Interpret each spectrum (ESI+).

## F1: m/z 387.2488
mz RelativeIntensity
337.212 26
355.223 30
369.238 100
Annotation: No formula scored well. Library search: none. Retention 3593 s.

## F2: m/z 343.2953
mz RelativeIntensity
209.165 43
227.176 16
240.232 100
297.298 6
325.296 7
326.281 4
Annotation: No formula scored well. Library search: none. Retention 3596 s.

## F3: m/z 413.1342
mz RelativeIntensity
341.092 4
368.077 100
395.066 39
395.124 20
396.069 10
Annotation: No formula scored well. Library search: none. Retention 3614 s.

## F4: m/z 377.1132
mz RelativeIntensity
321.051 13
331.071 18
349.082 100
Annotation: No formula scored well. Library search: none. Retention 3618 s.

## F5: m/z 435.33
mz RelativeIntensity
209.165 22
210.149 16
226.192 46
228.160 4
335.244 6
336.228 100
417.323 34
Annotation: No formula scored well. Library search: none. Retention 3630 s.

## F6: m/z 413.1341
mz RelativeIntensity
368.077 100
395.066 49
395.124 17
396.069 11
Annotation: No formula scored well. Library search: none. Retention 3675 s.

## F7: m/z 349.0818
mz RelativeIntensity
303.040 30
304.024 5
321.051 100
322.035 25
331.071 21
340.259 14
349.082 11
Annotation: No formula scored well. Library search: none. Retention 3682 s.

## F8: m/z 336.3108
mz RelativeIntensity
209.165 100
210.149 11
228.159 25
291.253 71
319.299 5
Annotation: No formula scored well. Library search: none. Retention 3688 s.

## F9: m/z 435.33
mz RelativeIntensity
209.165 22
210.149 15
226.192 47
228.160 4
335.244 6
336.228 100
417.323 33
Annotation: No formula scored well. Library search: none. Retention 3693 s.

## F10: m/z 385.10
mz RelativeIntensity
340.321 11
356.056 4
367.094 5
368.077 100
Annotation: No formula scored well. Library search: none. Retention 3712 s.

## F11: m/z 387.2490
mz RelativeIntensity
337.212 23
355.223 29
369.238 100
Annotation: No formula scored well. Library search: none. Retention 3718 s.

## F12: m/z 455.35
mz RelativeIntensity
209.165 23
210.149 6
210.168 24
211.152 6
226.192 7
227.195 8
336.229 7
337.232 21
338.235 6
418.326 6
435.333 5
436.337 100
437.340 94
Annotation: Best ion formula, uncertain: C24H45N4O4+. What was isolated is the M+2 isotope of that ion. Retention 3726 s.

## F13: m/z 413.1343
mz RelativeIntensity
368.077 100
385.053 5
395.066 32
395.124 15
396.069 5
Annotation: No formula scored well. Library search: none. Retention 3738 s.

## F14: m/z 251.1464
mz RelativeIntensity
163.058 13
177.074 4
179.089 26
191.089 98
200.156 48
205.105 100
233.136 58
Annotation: No formula scored well. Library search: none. Retention 3744 s.

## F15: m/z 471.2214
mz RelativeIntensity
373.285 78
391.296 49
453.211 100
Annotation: No formula scored well. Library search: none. Retention 3765 s.

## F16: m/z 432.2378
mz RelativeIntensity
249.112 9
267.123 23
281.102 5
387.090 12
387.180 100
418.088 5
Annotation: No formula scored well. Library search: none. Retention 3771 s.

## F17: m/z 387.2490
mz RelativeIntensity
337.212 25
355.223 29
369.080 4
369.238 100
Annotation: No formula scored well. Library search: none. Retention 3782 s.

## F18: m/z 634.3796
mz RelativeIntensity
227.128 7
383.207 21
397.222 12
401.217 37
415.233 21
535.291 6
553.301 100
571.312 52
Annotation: No formula scored well. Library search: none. Retention 3789 s.

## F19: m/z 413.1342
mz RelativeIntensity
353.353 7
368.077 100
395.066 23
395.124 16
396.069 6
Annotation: No formula scored well. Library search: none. Retention 3803 s.

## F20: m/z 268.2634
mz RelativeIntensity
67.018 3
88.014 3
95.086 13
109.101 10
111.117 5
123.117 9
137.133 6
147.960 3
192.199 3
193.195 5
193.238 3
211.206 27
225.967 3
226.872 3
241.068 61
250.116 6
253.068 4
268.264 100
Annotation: Small ions: 137.133 C10H17+, 123.117 C9H15+, 111.117 C8H15+, 109.101 C8H13+, 95.086 C7H11+. No formula scored well. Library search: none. Retention 3804 s.

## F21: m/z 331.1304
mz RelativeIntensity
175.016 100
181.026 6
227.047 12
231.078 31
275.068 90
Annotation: No formula scored well. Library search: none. Retention 3809 s.

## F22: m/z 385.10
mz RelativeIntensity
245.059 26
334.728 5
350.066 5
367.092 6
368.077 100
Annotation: No formula scored well. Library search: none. Retention 3840 s.

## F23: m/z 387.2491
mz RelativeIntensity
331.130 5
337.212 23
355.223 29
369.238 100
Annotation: No formula scored well. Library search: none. Retention 3847 s.

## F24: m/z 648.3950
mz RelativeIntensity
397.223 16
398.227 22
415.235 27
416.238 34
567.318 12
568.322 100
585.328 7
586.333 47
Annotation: No formula scored well. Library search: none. Retention 3853 s.

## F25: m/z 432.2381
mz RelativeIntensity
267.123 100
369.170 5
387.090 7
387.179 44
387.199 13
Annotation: No formula scored well. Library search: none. Retention 3863 s.

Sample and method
Source given for the study: environmental samples
Acquired on: LTQ Orbitrap Velos Pro
Treatment: DBNPA biocide
Health: hydraulic fracturing impacted
Setting: Laurel stream
Material: stream water
Microcosm type: biotic
Time: day 14
Study: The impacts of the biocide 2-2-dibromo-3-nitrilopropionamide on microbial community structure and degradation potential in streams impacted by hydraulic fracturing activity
